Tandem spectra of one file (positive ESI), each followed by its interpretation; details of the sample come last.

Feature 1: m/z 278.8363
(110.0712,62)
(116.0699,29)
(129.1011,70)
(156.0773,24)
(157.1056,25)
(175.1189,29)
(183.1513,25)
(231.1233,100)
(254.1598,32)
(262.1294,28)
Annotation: Unassigned. tR 1.0 min.

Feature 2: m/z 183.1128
(97.9704,8)
(103.0528,25) [C8H7+]
(110.0711,15)
(112.0911,7)
(120.0807,100)
(121.0852,11)
(129.1031,22)
(130.0847,12)
(147.1149,8)
(178.1336,9)
Annotation: Ion formula probably C9H15N2O2+. May be an in-source fragment. Confidence 0.75. tR 2.1 min.

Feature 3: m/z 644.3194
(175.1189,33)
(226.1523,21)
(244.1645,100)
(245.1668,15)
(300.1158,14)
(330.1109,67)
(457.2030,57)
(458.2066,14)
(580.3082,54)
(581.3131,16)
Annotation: No confident match or formula. tR 2.2 min.

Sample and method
Instrument: maXis
Sample metadata: medium: BHI liquid medium; run type: medium control; method: C18 reversed phase, ESI positive, maXis Q-TOF
Dataset: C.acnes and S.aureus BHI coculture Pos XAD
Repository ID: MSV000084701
